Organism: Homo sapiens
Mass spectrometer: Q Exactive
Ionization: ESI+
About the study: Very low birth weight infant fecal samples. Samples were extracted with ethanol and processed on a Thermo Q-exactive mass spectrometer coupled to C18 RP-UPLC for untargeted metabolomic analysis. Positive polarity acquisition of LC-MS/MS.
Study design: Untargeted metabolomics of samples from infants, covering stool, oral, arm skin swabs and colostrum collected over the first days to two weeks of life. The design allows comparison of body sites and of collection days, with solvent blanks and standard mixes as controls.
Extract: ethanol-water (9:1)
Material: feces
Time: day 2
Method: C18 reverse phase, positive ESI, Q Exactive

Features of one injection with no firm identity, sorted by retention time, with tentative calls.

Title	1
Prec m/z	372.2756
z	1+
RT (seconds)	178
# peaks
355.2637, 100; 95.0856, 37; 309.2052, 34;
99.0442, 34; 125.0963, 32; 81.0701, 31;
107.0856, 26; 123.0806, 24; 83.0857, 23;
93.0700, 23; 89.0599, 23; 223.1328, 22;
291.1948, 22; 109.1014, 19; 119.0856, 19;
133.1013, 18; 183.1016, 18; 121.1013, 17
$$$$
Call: Ion C20H38NO5+, likely [M+NH4]+ of C20H34O5; structure open. A better scan would help confirm this.
Fragment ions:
- 309.2052 C18H29O4+ (C2H9NO lost)
- 291.1948 C18H27O3+ (C2H11NO2 lost)
- 183.1016 C10H15O3+
- 133.1013 C10H13+
- 125.0963 C8H13O+
- 123.0806 C8H11O+
- 121.1013 C9H13+
- 119.0856 C9H11+
- 109.1014 C8H13+
- 107.0856 C8H11+
- 99.0442 C5H7O2+
- 95.0856 C7H11+
- 93.0700 C7H9+
- 83.0857 C6H11+
- 81.0701 C6H9+

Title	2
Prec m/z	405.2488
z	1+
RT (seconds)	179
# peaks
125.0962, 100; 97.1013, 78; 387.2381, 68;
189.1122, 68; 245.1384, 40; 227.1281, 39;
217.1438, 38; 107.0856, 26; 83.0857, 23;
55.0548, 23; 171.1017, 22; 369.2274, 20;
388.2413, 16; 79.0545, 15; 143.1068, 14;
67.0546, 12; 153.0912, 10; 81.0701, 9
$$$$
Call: Ion formula probably C20H37O8+.
Fragment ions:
- 387.2381 C20H35O7+ (H2O lost)
- 369.2274 C20H33O6+ (2 H2O lost)
- 245.1384 C12H21O5+
- 227.1281 C12H19O4+
- 217.1438 C11H21O4+
- 189.1122 C9H17O4+
- 171.1017 C9H15O3+
- 153.0912 C9H13O2+
- 143.1068 C8H15O2+
- 125.0962 C8H13O+
- 107.0856 C8H11+
- 97.1013 C7H13+
- 83.0857 C6H11+
- 81.0701 C6H9+
- 79.0545 C6H7+
- 67.0546 C5H7+
- 55.0548 C4H7+

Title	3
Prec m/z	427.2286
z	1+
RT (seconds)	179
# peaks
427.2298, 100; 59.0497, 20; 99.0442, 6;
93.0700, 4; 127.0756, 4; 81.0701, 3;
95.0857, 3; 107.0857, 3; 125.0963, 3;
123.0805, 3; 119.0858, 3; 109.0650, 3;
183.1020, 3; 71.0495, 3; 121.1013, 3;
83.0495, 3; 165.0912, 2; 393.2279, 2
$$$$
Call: Ion C20H36NaO8+, likely [M+Na]+ of C20H36O8; structure open.
Fragment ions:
- 427.2298 C20H36NaO8+ precursor
- 183.1020 C10H15O3+
- 165.0912 C10H13O2+
- 127.0756 C7H11O2+
- 125.0963 C8H13O+
- 123.0805 C8H11O+
- 121.1013 C9H13+
- 119.0858 C9H11+
- 109.0650 C7H9O+
- 107.0857 C8H11+
- 99.0442 C5H7O2+
- 95.0857 C7H11+
- 93.0700 C7H9+
- 83.0495 C5H7O+
- 81.0701 C6H9+
- 71.0495 C4H7O+
- 59.0497 C3H7O+

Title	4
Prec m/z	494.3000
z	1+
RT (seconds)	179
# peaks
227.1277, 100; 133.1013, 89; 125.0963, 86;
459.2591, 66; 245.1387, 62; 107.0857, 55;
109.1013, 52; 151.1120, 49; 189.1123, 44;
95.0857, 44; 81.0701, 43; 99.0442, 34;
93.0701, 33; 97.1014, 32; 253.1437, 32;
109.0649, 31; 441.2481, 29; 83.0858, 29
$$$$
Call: Ion formula probably C23H44NO10+.
Fragment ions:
- 459.2591 C23H39O9+ (H2O + NH3 lost)
- 441.2481 C23H37O8+ (2 H2O + NH3 lost)
- 253.1437 C14H21O4+
- 245.1387 C12H21O5+
- 227.1277 C12H19O4+
- 189.1123 C9H17O4+
- 151.1120 C10H15O+
- 133.1013 C10H13+
- 125.0963 C8H13O+
- 109.1013 C8H13+
- 109.0649 C7H9O+
- 107.0857 C8H11+
- 99.0442 C5H7O2+
- 97.1014 C7H13+
- 95.0857 C7H11+
- 93.0701 C7H9+
- 83.0858 C6H11+
- 81.0701 C6H9+

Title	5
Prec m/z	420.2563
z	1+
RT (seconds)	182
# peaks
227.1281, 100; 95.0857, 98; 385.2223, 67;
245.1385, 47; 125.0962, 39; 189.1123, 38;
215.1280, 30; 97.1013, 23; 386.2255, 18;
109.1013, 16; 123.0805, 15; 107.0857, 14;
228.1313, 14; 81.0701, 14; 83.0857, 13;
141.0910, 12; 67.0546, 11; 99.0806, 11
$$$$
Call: Ion formula probably C20H38NO8+.
Fragment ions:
- 385.2223 C20H33O7+ (H2O + NH3 lost)
- 245.1385 C12H21O5+
- 227.1281 C12H19O4+
- 215.1280 C11H19O4+
- 189.1123 C9H17O4+
- 141.0910 C8H13O2+
- 125.0962 C8H13O+
- 123.0805 C8H11O+
- 109.1013 C8H13+
- 107.0857 C8H11+
- 99.0806 C6H11O+
- 97.1013 C7H13+
- 95.0857 C7H11+
- 83.0857 C6H11+
- 81.0701 C6H9+
- 67.0546 C5H7+

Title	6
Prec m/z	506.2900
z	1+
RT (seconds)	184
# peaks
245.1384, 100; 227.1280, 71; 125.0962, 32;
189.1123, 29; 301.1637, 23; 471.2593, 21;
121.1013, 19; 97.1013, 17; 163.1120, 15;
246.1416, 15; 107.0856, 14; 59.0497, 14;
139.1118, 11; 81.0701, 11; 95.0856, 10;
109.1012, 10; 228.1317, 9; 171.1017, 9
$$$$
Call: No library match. Formula: undetermined. Small ions: 163.1120 C11H15O+, 121.1013 C9H13+, 109.1012 C8H13+, 107.0856 C8H11+, 97.1013 C7H13+, 95.0856 C7H11+, 81.0701 C6H9+, 59.0497 C3H7O+.

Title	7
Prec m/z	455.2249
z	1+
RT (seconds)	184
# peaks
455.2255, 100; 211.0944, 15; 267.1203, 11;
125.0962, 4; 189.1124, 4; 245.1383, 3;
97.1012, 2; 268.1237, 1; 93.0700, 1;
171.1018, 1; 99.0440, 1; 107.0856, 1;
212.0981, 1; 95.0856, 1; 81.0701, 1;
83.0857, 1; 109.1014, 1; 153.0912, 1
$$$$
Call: Ion formula probably C21H36NaO9+.
Fragment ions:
- 455.2255 C21H36NaO9+ precursor
- 267.1203 C12H20NaO5+
- 245.1383 C12H21O5+
- 211.0944 C9H16NaO4+
- 189.1124 C9H17O4+
- 171.1018 C9H15O3+
- 153.0912 C9H13O2+
- 125.0962 C8H13O+
- 109.1014 C8H13+
- 107.0856 C8H11+
- 99.0440 C5H7O2+
- 97.1012 C7H13+
- 95.0856 C7H11+
- 93.0700 C7H9+
- 83.0857 C6H11+
- 81.0701 C6H9+

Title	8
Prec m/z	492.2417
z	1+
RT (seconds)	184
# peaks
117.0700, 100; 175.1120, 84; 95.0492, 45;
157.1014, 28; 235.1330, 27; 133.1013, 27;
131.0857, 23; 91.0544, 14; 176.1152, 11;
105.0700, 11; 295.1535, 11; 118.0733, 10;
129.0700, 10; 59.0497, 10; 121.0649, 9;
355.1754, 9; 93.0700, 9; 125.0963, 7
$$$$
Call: Ion C22H38NO11+, likely [M+NH4]+ of C22H34O11; structure open.
Fragment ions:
- 355.1754 C18H27O7+
- 295.1535 C16H23O5+
- 235.1330 C14H19O3+
- 175.1120 C12H15O+
- 157.1014 C12H13+
- 133.1013 C10H13+
- 131.0857 C10H11+
- 129.0700 C10H9+
- 125.0963 C8H13O+
- 121.0649 C8H9O+
- 117.0700 C9H9+
- 105.0700 C8H9+
- 95.0492 C6H7O+
- 93.0700 C7H9+
- 91.0544 C7H7+
- 59.0497 C3H7O+
